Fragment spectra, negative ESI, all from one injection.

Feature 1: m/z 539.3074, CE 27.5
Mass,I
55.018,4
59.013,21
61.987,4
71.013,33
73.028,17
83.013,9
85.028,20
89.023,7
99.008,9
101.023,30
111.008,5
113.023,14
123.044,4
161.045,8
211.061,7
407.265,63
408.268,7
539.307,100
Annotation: Losses from the precursor: C5H8O4 to 407.265. Ranked ion formulas (unconfirmed): C26H43N4O8- (score 0.11, explains 90%).

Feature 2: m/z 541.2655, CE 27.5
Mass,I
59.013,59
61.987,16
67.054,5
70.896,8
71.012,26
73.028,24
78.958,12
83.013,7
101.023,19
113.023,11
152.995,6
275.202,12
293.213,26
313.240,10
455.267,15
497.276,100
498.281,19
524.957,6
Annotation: Losses from the precursor: CO2 to 497.276, C3H2O3 to 455.267.

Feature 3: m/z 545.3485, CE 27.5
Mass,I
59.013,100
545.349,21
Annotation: Ranked ion formulas (unconfirmed): C33H45N4O3- (score 0.14, explains 77%).

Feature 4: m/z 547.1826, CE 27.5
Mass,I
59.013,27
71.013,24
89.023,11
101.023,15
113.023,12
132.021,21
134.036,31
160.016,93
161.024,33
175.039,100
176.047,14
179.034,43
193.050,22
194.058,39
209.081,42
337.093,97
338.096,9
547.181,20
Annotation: Ranked ion formulas (unconfirmed): C28H27N4O8- (score 0.15, explains 94%).

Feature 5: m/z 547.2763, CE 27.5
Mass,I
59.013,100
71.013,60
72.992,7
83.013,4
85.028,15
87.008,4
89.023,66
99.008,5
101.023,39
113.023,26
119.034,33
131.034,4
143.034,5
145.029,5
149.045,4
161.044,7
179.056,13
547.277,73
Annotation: Ranked ion formulas (unconfirmed): C27H39N4O8- (score 0.13, explains 92%).

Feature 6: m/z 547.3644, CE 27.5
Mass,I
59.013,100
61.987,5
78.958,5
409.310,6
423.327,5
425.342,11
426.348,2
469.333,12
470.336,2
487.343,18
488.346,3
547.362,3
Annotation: Losses from the precursor: C2H4O2 to 487.343. Ranked ion formulas (unconfirmed): C33H47N4O3- (score 0.23, explains 66%).

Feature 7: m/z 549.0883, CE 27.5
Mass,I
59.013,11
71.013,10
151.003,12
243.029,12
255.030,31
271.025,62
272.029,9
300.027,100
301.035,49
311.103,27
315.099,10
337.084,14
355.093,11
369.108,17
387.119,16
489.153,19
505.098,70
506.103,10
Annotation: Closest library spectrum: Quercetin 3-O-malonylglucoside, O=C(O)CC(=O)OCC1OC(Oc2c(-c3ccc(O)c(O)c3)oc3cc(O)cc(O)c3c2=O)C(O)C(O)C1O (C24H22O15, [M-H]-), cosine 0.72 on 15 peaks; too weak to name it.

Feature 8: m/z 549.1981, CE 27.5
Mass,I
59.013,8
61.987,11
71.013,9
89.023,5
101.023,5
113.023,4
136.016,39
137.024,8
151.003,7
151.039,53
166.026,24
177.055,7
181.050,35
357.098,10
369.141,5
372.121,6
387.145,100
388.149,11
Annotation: By mass alone: 166.026 C6H4N3O3-. Ranked ion formulas (unconfirmed): C28H29N4O8- (score 0.15, explains 91%).

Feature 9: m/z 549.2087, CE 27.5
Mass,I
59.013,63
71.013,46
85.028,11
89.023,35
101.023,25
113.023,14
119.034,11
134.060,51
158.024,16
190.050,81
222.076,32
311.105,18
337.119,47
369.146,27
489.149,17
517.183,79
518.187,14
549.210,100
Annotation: Losses from the precursor: CH4O to 517.183, C6H12O6 to 369.146.

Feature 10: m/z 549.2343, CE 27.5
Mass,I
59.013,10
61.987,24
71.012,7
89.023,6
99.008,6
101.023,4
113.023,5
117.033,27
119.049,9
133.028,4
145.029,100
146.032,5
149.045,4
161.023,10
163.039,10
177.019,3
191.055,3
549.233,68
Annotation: Ranked ion formulas (unconfirmed): C29H33N4O7- (score 0.08, explains 88%).

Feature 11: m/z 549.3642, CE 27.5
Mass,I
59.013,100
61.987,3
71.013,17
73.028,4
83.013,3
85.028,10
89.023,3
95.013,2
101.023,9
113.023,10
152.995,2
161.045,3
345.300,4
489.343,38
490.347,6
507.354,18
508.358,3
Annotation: Losses from the precursor: C2H2O to 507.354, C2H4O2 to 489.343.

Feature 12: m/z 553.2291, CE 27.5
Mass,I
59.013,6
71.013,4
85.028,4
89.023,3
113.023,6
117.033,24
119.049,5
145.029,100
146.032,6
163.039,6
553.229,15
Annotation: The ion is C27H37O12-.

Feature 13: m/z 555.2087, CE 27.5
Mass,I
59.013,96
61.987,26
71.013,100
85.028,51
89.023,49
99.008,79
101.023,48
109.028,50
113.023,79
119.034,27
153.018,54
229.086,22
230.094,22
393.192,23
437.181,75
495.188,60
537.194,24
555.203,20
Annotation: Tentative composition C27H31N4O9-.
Assigned peaks: 495.188: C25H27N4O7- loss of C2H4O2; 230.094: C12H12N3O2-; 229.086: C14H13O3-; 153.018: C5H3N3O3-•; 113.023: C3H3N3O2-•; 109.028: C4H3N3O-•

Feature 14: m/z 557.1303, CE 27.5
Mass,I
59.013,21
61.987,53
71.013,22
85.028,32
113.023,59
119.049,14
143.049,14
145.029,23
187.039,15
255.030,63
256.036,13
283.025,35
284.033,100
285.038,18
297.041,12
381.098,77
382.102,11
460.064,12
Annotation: Tentative composition C27H25O13-.

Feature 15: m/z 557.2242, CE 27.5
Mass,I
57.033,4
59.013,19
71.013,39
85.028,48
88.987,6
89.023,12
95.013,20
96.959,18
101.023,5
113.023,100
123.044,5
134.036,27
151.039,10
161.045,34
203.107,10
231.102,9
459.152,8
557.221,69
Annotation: Ranked ion formulas (unconfirmed): C27H33N4O9- (score 0.10, explains 86%).

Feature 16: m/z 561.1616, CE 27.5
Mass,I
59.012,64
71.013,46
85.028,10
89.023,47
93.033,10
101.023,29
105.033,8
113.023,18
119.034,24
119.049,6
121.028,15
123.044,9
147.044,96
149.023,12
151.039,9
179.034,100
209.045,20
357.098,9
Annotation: Ranked ion formulas (unconfirmed): C28H25N4O9- (score 0.09, explains 100%).

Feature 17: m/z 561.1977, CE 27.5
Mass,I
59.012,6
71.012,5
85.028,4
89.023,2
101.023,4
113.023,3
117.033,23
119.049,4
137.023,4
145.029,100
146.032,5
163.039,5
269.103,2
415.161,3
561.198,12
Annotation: No confident match or formula.

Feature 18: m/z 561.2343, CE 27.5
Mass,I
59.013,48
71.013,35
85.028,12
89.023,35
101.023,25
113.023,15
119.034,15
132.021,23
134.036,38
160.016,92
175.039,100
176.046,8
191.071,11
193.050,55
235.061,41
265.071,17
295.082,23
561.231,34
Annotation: Ranked ion formulas (unconfirmed): C30H33N4O7- (score 0.09, explains 95%).

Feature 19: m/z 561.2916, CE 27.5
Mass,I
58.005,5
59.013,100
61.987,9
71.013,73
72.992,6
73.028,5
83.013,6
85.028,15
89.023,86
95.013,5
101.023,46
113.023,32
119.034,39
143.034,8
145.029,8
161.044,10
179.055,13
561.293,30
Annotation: Tentative composition C27H45O12-. The call may need more than this one scan.

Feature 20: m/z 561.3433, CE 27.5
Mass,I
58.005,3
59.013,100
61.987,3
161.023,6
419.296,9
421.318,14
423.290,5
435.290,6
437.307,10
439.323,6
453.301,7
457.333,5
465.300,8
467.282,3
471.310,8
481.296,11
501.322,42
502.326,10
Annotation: The ion is C32H49O8-.

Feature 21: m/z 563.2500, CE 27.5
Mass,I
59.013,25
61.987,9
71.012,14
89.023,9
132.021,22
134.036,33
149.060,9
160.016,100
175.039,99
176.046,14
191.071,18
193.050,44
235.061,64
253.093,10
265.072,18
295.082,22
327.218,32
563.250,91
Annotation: Ranked ion formulas (unconfirmed): C30H35N4O7- (score 0.11, explains 94%).

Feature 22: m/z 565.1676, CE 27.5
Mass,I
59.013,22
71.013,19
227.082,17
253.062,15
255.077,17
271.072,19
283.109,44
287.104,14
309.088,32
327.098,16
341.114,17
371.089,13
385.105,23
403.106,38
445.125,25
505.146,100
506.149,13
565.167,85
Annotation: Losses from the precursor: C2H4O2 to 505.146, C6H12O6 to 385.105.

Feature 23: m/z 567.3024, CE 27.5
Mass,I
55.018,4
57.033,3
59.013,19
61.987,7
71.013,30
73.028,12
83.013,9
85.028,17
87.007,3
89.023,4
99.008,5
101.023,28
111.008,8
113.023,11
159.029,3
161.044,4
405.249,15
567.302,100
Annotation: Ranked ion formulas (unconfirmed): C27H43N4O9- (score 0.12, explains 93%).

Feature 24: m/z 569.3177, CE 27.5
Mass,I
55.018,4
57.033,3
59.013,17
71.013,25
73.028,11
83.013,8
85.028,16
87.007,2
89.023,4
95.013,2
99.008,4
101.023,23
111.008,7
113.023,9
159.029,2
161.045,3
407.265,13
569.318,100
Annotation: Losses from the precursor: C6H10O5 to 407.265. Ranked ion formulas (unconfirmed): C27H45N4O9- (score 0.09, explains 95%).

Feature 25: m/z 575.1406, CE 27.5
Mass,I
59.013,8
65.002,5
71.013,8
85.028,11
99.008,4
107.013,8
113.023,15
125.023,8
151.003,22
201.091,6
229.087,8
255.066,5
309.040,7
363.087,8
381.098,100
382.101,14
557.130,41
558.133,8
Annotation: Likely formula C27H28O14 ([M-H]-, ion C27H27O14-).
Assigned peaks: 557.130: C27H25O13- loss of H2O; 381.098: C21H17O7-; 363.087: C21H15O6-; 309.040: C17H9O6-; 255.066: C15H11O4-; 229.087: C14H13O3-; 201.091: C13H13O2-

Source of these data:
Species named by the depositors: Catalpa ovata
Acquired on: Q Exactive
Study: Reference metabolome of Catalpa ovata, several tissues, redundant spectra removed
